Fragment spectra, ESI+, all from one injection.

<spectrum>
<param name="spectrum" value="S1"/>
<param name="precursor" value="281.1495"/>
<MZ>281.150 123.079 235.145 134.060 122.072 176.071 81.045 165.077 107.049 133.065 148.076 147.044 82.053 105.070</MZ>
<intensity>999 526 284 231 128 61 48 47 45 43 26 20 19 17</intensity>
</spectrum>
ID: Ion formula C14H21N2O4+; adduct and structure open. A better scan would help confirm this. Elutes at 5.1 min.

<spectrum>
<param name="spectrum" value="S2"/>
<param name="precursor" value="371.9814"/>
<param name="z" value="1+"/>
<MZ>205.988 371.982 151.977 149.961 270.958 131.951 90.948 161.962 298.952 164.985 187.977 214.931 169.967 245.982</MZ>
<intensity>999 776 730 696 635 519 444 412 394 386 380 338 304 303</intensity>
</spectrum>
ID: Reads as inorganic or metal-containing ion. Elutes at 5.1 min.

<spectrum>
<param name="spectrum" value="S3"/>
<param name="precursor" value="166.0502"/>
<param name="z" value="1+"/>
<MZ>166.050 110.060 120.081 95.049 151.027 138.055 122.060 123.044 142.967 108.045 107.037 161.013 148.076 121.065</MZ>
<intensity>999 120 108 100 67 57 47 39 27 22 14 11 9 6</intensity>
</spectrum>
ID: Likely formula C8H7NO3 ([M+H]+, ion C8H8NO3+). Elutes at 5.2 min.
Chance of each structure for C8H7NO3 [M+H]+: Coixol, COc1ccc2nc(O)oc2c1, p=0.46; 5-methoxy-3H-1,3-benzoxazol-2-one, COc1ccc2oc(=O)[nH]c2c1, p=0.11; not listed, p=0.43
Peak assignments: 166.050: precursor; 151.027: C7H5NO3+•; 138.055: C7H8NO2+ loss of CO; 123.044: C7H7O2+ loss of HNCO; 122.060: C7H8NO+ loss of CO2; 110.060: C6H8NO+ loss of C2O2; 108.045: C6H6NO+ loss of C2H2O2; 107.037: C6H5NO+•; 95.049: C6H7O+ loss of C2HNO2

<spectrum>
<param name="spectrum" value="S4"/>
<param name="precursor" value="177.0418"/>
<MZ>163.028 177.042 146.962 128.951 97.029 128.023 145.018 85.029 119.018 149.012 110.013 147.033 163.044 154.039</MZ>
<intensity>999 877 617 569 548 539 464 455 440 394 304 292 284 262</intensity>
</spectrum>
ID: Small ions: 97.029 C5H5O2+, 85.029 C4H5O2+. Formula: undetermined. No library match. Elutes at 5.2 min.

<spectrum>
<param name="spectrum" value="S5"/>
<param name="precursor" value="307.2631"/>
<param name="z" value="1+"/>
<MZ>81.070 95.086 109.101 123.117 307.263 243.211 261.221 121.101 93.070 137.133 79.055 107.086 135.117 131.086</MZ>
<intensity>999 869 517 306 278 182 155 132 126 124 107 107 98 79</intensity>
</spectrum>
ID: Likely formula C20H34O2 ([M+H]+, ion C20H35O2+). Likely class: Fatty Acyls. Elutes at 5.2 min.
Peak assignments: 307.263: precursor; 261.221: C18H29O+ loss of C2H6O; 243.211: C18H27+ loss of C2H8O2; 137.133: C10H17+; 135.117: C10H15+; 131.086: C10H11+; 123.117: C9H15+; 121.101: C9H13+; 109.101: C8H13+; 107.086: C8H11+; 95.086: C7H11+; 93.070: C7H9+; 81.070: C6H9+; 79.055: C6H7+

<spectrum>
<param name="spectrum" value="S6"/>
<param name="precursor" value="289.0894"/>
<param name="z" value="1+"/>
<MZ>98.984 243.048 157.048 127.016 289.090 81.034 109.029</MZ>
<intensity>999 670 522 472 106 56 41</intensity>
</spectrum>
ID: Likely formula C10H18O8 ([M+Na]+, ion C10H18NaO8+). Elutes at 5.2 min.
Peak assignments: 289.090: precursor; 243.048: C8H12NaO7+ loss of C2H6O; 157.048: C5H10NaO4+; 109.029: C6H5O2+; 81.034: C5H5O+

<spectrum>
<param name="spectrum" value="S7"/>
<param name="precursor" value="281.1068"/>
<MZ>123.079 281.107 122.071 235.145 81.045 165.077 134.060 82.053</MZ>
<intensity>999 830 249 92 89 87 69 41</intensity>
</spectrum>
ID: [M+H]+ of C12H16N4O2S; best candidate, uncertain: Cc1ncc(Cn2c(C)c(CCO)sc2=O)c(N)n1. Elutes at 5.2 min.
Chance of each structure for C12H16N4O2S [M+H]+: Cc1ncc(Cn2c(C)c(CCO)sc2=O)c(N)n1, p=0.66; not listed, p=0.34
Peak assignments: 281.107: precursor; 165.077: C7H9N4O+; 134.060: C8H8NO+; 123.079: C6H9N3+•; 122.071: C6H8N3+; 81.045: C4H5N2+

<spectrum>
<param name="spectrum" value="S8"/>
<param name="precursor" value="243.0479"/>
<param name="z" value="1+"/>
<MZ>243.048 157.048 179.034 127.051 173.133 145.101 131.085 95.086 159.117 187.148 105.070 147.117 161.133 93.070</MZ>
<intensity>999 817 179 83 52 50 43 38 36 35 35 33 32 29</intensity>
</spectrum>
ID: Neutral losses: C3H2O3 to 157.048. Small ions: 127.051 C5H7N2O2+. Formula: undetermined. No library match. Elutes at 5.2 min.

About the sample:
Species named by the depositors: Solanum lycopersicum
Mass spectrometer: Q Exactive
Extract: methanol-water (1:1)
Method: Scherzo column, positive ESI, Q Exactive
Material: soil
Study: Tomato Endophyte Positive Mode
Repository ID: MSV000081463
